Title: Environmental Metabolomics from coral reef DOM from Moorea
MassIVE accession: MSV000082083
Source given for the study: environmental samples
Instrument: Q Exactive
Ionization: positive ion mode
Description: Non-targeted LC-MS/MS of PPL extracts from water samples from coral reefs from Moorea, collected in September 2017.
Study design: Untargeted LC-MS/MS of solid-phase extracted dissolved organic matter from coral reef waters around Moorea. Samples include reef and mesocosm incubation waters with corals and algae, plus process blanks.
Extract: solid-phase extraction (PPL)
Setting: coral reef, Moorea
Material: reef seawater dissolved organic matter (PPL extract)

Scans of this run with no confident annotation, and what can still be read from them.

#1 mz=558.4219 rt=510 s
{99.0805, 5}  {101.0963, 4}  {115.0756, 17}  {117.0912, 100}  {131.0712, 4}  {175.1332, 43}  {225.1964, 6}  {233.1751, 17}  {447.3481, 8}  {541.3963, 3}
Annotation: [M+NH4]+ of C27H56O10; best candidate, uncertain: PPG (9), CC(O)COC(C)COC(C)COC(C)COC(C)COC(C)COC(C)COC(C)COC(C)CO. Likely class: Organooxygen compounds. (p = 0.67).
Ranked candidates for C27H56O10 [M+NH4]+: 67% PPG (9), CC(O)COC(C)COC(C)COC(C)COC(C)COC(C)COC(C)COC(C)COC(C)CO; 33% other
Peaks: 99.0805 C6H11O+; 115.0756 C6H11O2+; 117.0912 C6H13O2+; 131.0712 C6H11O3+; 175.1332 C9H19O3+; 233.1751 C12H25O4+

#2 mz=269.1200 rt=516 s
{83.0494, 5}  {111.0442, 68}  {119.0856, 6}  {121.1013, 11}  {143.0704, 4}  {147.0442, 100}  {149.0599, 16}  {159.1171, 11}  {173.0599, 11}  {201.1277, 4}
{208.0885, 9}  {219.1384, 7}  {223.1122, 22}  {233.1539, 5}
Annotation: Probably not a sample metabolite as such: calcium adduct ion, CaC10H26O3Cl+. (p = 0.56)

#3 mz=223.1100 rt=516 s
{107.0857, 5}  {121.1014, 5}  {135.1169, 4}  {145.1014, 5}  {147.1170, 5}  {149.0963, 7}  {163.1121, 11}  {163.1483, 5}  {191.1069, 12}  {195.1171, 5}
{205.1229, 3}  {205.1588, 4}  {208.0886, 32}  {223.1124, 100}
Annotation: Tentative composition C16H15O+.

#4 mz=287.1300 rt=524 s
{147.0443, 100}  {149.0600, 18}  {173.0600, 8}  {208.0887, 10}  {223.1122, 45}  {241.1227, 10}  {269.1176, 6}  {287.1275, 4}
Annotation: Likely formula C17H18O4 ([M+H]+, ion C17H19O4+). (p = 0.74).
Peaks: 147.0443 C9H7O2+; 149.0600 C9H9O2+; 173.0600 C11H9O2+; 223.1122 C16H15O+ loss of CH2O2 + H2O; 241.1227 C16H17O2+ loss of CH2O2; 269.1176 C17H17O3+ loss of H2O; 287.1275 C17H19O4+ (precursor)

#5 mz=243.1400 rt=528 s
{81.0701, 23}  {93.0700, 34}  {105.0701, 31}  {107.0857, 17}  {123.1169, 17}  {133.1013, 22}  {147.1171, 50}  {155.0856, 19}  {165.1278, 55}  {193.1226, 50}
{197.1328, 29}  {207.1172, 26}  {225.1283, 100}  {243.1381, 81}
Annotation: Likely formula C16H18O2 ([M+H]+, ion C16H19O2+). (p = 0.72).
Peaks: 81.0701 C6H9+; 93.0700 C7H9+; 105.0701 C8H9+; 107.0857 C8H11+; 123.1169 C9H15+; 133.1013 C10H13+; 147.1171 C11H15+ loss of C5H4O2; 155.0856 C12H11+ loss of C4H8O2; 193.1226 C12H17O2+ loss of C4H2; 197.1328 C15H17+ loss of CH2O2; 207.1172 C16H15+ loss of 2 H2O; 225.1283 C16H17O+ loss of H2O; 243.1381 C16H19O2+ (precursor)

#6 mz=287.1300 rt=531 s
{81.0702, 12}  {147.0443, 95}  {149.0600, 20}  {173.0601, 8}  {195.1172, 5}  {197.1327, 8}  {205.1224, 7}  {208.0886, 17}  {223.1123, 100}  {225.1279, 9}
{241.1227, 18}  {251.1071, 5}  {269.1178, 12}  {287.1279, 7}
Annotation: Likely formula C17H18O4 ([M+H]+, ion C17H19O4+). (p = 0.73).
Peaks: 81.0702 C6H9+; 147.0443 C9H7O2+; 149.0600 C9H9O2+; 173.0601 C11H9O2+; 195.1172 C15H15+ loss of C2H4O4; 197.1327 C15H17+ loss of C2H2O4; 205.1224 C13H17O2+ loss of C4H2O2; 208.0886 C15H12O+•; 223.1123 C16H15O+ loss of CH2O2 + H2O; 225.1279 C16H17O+ loss of CH2O3; 241.1227 C16H17O2+ loss of CH2O2; 251.1071 C17H15O2+ loss of 2 H2O; 269.1178 C17H17O3+ loss of H2O; 287.1279 C17H19O4+ (precursor)

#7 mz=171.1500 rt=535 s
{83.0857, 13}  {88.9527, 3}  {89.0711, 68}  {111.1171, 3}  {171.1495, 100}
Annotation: Likely formula C9H18N2O ([M+H]+, ion C9H19N2O+). (p = 0.89).
Ranked candidates for C9H18N2O [M+H]+: 12% 3-Cyclohexyl-1,1-dimethylurea, CN(C)C(=O)NC1CCCCC1; 5% 1-Cyclohexyl-3-ethylurea, CCNC(=O)NC1CCCCC1; 83% other
Peaks: 83.0857 C6H11+ loss of C3H8N2O; 89.0711 C3H9N2O+ loss of C6H10; 111.1171 C8H15+ loss of CH4N2O; 171.1495 C9H19N2O+ (precursor)

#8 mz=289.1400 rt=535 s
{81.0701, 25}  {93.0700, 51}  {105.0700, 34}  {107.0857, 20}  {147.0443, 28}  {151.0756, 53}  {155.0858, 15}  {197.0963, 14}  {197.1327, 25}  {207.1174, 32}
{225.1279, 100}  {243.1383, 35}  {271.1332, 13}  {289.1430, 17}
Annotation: Small ions: 151.0756 C9H11O2+, 107.0857 C8H11+, 105.0700 C8H9+, 93.0700 C7H9+, 81.0701 C6H9+. No confident formula. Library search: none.

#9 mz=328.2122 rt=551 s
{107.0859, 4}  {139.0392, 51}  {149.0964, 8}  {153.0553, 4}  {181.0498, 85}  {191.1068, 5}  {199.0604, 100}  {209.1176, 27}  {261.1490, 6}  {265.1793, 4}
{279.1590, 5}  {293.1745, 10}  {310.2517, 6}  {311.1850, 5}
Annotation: Likely formula C17H26O5 ([M+NH4]+, ion C17H30NO5+). (p = 0.86).
Peaks: 107.0859 C8H11+; 139.0392 C7H7O3+; 149.0964 C10H13O+; 199.0604 C9H11O5+; 209.1176 C12H17O3+; 261.1490 C16H21O3+ loss of CH9NO2; 265.1793 C16H25O3+ loss of CH5NO2; 279.1590 C16H23O4+ loss of CH7NO; 293.1745 C17H25O4+ loss of H2O + NH3; 311.1850 C17H27O5+ loss of NH3

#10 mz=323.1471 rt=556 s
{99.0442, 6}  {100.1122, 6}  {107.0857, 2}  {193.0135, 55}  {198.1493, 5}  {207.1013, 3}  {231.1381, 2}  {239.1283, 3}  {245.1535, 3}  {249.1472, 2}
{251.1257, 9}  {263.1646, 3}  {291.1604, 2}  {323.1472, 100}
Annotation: Tentative composition C15H24NaO6+. A better scan would help confirm this.

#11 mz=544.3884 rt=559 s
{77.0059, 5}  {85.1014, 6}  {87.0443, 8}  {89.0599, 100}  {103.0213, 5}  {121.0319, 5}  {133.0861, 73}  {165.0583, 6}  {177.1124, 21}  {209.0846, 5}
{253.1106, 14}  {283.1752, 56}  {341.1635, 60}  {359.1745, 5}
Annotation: Small ions: 133.0861 C6H13O3+, 89.0599 C4H9O2+, 87.0443 C4H7O2+, 85.1014 C6H13+. Possible markers: 133.0861 (polyethylene glycol unit), 89.0599 (polyethylene glycol unit). No confident formula. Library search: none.

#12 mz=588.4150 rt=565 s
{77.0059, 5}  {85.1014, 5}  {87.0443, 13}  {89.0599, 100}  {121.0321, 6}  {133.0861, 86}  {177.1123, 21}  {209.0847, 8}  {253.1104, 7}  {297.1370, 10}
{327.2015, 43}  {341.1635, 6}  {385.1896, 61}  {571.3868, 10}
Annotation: Tentative composition C28H62NO9S+. (p = 0.64).
Peaks: 77.0059 C2H5OS+; 85.1014 C6H13+; 87.0443 C4H7O2+; 89.0599 C4H9O2+; 121.0321 C4H9O2S+; 133.0861 C6H13O3+; 177.1123 C8H17O4+; 209.0847 C8H17O4S+; 253.1104 C10H21O5S+; 297.1370 C12H25O6S+; 327.2015 C14H31O8+; 571.3868 C28H59O9S+ loss of NH3

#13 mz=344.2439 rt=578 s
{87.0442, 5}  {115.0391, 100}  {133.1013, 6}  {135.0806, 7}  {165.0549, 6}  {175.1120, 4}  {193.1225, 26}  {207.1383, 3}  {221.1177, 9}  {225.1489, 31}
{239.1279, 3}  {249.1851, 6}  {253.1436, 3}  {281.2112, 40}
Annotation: Tentative composition C18H34NO5+. (p = 0.55).
Peaks: 87.0442 C4H7O2+; 115.0391 C5H7O3+; 133.1013 C10H13+; 135.0806 C9H11O+; 165.0549 C9H9O3+; 175.1120 C12H15O+; 225.1489 C13H21O3+; 249.1851 C16H25O2+ loss of C2H9NO3; 281.2112 C17H29O3+ loss of CH5NO2

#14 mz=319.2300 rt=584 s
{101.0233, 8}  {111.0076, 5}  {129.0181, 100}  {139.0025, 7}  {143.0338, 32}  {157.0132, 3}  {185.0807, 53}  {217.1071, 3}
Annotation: Small ions: 101.0233 C4H5O3+. No confident formula. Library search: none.

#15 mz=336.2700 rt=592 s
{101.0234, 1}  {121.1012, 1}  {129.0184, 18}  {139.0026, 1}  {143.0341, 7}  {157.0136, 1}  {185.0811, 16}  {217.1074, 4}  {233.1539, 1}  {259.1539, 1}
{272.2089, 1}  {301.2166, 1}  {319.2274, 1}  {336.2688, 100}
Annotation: Small ions: 129.0184 C5H5O4+. No confident formula. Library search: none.

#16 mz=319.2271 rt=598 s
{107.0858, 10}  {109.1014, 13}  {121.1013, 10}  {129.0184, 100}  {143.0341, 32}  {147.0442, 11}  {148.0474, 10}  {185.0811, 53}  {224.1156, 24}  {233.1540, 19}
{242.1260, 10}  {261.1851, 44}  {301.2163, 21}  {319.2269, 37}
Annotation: Composition C20H31O3+; not identified further. Much of the strong signal is not assigned to this ion.

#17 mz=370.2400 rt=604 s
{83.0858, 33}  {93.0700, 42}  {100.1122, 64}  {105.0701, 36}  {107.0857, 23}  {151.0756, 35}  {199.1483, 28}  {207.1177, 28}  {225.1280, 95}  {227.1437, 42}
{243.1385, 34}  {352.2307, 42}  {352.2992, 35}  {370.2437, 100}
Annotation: Mass differences fit H2O to 352.2307. Small ions: 151.0756 C9H11O2+, 107.0857 C8H11+, 105.0701 C8H9+, 100.1122 C6H14N+, 93.0700 C7H9+, 83.0858 C6H11+. No confident formula. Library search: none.

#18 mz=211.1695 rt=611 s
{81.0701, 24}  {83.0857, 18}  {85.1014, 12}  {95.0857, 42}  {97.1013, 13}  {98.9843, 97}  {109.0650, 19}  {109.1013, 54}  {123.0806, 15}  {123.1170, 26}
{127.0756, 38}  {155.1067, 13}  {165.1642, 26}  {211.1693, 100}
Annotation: Likely formula C13H22O2 ([M+H]+, ion C13H23O2+). (p = 0.96).
Peaks: 81.0701 C6H9+; 83.0857 C6H11+; 85.1014 C6H13+; 95.0857 C7H11+; 97.1013 C7H13+; 109.0650 C7H9O+; 109.1013 C8H13+; 123.0806 C8H11O+ loss of C5H12O; 123.1170 C9H15+ loss of C4H8O2; 127.0756 C7H11O2+ loss of C6H12; 155.1067 C9H15O2+ loss of C4H8; 165.1642 C12H21+ loss of CH2O2; 211.1693 C13H23O2+ (precursor)

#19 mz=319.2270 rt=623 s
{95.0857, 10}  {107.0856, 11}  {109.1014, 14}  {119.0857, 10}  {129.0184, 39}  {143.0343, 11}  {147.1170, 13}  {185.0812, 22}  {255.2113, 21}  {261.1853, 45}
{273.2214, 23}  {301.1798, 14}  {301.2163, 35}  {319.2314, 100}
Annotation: Mass differences fit H2O to 301.2163, CH2O2 to 273.2214, CH2O2 + H2O to 255.2113. Small ions: 147.1170 C11H15+, 119.0857 C9H11+, 109.1014 C8H13+, 107.0856 C8H11+, 95.0857 C7H11+. No confident formula. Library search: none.

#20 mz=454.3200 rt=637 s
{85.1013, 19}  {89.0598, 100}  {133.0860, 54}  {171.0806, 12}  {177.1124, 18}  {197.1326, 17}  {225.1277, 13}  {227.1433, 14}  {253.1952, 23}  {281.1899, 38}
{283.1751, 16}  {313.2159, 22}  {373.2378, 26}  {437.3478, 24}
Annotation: Small ions: 133.0860 C6H13O3+, 89.0598 C4H9O2+, 85.1013 C6H13+. Possible markers: 133.0860 (polyethylene glycol unit), 89.0598 (polyethylene glycol unit). No confident formula. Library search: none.

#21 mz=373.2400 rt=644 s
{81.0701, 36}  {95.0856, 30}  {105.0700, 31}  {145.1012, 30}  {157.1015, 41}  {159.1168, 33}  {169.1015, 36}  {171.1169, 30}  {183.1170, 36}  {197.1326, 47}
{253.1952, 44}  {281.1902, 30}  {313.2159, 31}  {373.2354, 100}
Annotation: Small ions: 171.1169 C13H15+, 169.1015 C13H13+, 159.1168 C12H15+, 157.1015 C12H13+, 145.1012 C11H13+, 105.0700 C8H9+, 95.0856 C7H11+, 81.0701 C6H9+. No confident formula. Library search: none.

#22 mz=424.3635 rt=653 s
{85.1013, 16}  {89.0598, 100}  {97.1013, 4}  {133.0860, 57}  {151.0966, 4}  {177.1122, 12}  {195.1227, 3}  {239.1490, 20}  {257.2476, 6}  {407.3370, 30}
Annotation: [M+NH4]+ of C22H46O6; probably Laureth-5, CCCCCCCCCCCCOCCOCCOCCOCCOCCO or a near isomer. Likely class: Organooxygen compounds. (p = 0.82).
Ranked candidates for C22H46O6 [M+NH4]+: 82% Laureth-5, CCCCCCCCCCCCOCCOCCOCCOCCOCCO; 18% other
Peaks: 85.1013 C6H13+; 151.0966 C6H15O4+; 239.1490 C10H23O6+; 407.3370 C22H47O6+ loss of NH3

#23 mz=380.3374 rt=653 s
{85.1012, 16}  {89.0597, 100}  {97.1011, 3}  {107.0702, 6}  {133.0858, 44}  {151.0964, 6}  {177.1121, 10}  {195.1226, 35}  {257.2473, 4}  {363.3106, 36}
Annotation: [M+NH4]+ of C20H42O5; probably 3,6,9,12-Tetraoxatetracosan-1-ol, CCCCCCCCCCCCOCCOCCOCCOCCO or a near isomer. Likely class: Organooxygen compounds. (p = 0.83).
Ranked candidates for C20H42O5 [M+NH4]+: 83% 3,6,9,12-Tetraoxatetracosan-1-ol, CCCCCCCCCCCCOCCOCCOCCOCCO; 6% 2-[2-[2-[2-(3-methylundecoxy)ethoxy]ethoxy]ethoxy]ethanol, CCCCCCCCC(C)CCOCCOCCOCCOCCO; 11% other
Peaks: 85.1012 C6H13+; 107.0702 C4H11O3+; 151.0964 C6H15O4+; 195.1226 C8H19O5+; 363.3106 C20H43O5+ loss of NH3

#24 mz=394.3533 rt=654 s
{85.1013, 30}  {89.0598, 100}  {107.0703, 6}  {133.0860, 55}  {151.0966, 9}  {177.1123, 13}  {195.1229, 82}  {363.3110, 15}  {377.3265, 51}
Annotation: Mass differences fit NH3 to 377.3265, CH5N to 363.3110. Small ions: 151.0966 C6H15O4+, 133.0860 C6H13O3+, 107.0703 C4H11O3+, 89.0598 C4H9O2+, 85.1013 C6H13+. Possible markers: 133.0860 (polyethylene glycol unit), 89.0598 (polyethylene glycol unit). No confident formula. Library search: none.

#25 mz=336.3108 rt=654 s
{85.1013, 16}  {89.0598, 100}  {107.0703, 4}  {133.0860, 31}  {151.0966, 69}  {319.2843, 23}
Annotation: [M+NH4]+ of C18H38O4; probably Triethylene Glycol Monododecyl Ether, CCCCCCCCCCCCOCCOCCOCCO or a near isomer. (p = 0.72).
Ranked candidates for C18H38O4 [M+NH4]+: 72% Triethylene Glycol Monododecyl Ether, CCCCCCCCCCCCOCCOCCOCCO; 6% 2-[2-[2-(10-methylundecoxy)ethoxy]ethoxy]ethanol, CC(C)CCCCCCCCCOCCOCCOCCO; 5% 2-[2-[2-(3-methylundecoxy)ethoxy]ethoxy]ethanol, CCCCCCCCC(C)CCOCCOCCOCCO; 4% 2-[2-[2-(9-methylundecoxy)ethoxy]ethoxy]ethanol, CCC(C)CCCCCCCCOCCOCCOCCO; 3% 2-[2-[2-(5-methylundecoxy)ethoxy]ethoxy]ethanol, CCCCCCC(C)CCCCOCCOCCOCCO; 10% other
Peaks: 85.1013 C6H13+; 107.0703 C4H11O3+; 151.0966 C6H15O4+; 319.2843 C18H39O4+ loss of NH3

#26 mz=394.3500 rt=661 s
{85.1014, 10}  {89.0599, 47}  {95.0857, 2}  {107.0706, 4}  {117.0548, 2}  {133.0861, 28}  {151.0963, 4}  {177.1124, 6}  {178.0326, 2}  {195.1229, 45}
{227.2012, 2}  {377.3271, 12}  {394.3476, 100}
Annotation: Small ions: 133.0861 C6H13O3+, 107.0706 C4H11O3+, 89.0599 C4H9O2+, 85.1014 C6H13+. Possible markers: 133.0861 (polyethylene glycol unit), 89.0599 (polyethylene glycol unit). No confident formula. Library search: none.

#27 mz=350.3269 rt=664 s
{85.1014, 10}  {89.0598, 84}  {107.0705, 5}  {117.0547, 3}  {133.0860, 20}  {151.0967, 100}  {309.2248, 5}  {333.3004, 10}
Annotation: Tentatively 2-[2-(2-tridecoxyethoxy)ethoxy]ethanol, CCCCCCCCCCCCCOCCOCCOCCO or a related isomer (C19H40O4, [M+NH4]+). (p = 0.56).
Ranked candidates for C19H40O4 [M+NH4]+: 56% 2-[2-(2-tridecoxyethoxy)ethoxy]ethanol, CCCCCCCCCCCCCOCCOCCOCCO; 44% other
Peaks: 85.1014 C6H13+; 107.0705 C4H11O3+; 151.0967 C6H15O4+; 333.3004 C19H41O4+ loss of NH3

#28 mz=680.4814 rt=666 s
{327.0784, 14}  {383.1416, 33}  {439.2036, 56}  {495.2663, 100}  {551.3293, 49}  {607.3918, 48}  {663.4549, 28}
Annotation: [M+NH4]+ of C42H63O4P, probably Tris(2,4-di-tert-butylphenyl)phosphate, CC(C)(C)c1ccc(OP(=O)(Oc2ccc(C(C)(C)C)cc2C(C)(C)C)Oc2ccc(C(C)(C)C)cc2C(C)(C)C)c(C(C)(C)C)c1. Likely class: Organic phosphoric acids and derivatives. (p = 0.76).
Ranked candidates for C42H63O4P [M+NH4]+: 76% Tris(2,4-di-tert-butylphenyl)phosphate, CC(C)(C)c1ccc(OP(=O)(Oc2ccc(C(C)(C)C)cc2C(C)(C)C)Oc2ccc(C(C)(C)C)cc2C(C)(C)C)c(C(C)(C)C)c1; 24% other
Peaks: 327.0784 C18H16O4P+; 383.1416 C22H24O4P+; 439.2036 C26H32O4P+; 495.2663 C30H40O4P+; 551.3293 C34H48O4P+; 607.3918 C38H56O4P+ loss of C4H11N; 663.4549 C42H64O4P+ loss of NH3

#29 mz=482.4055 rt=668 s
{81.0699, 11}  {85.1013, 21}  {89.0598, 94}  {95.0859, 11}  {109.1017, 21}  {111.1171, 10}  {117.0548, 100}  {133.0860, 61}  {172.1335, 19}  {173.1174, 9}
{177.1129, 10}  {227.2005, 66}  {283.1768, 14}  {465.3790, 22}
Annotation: Likely formula C25H52O7 ([M+NH4]+, ion C25H56NO7+). A better scan would help confirm this. (p = 0.93).
Ranked candidates for C25H52O7 [M+NH4]+: 30% CCCCCCCCCCCCCOCCOCCOCCOCCOCCOCCO; 11% CC(C)CCCCCCCCCCOCCOCCOCCOCCOCCOCCO; 59% other
Peaks: 81.0699 C6H9+; 85.1013 C6H13+; 95.0859 C7H11+; 109.1017 C8H13+; 111.1171 C8H15+; 117.0548 C5H9O3+; 172.1335 C9H18NO2+; 173.1174 C9H17O3+; 227.2005 C14H27O2+; 465.3790 C25H53O7+ loss of NH3
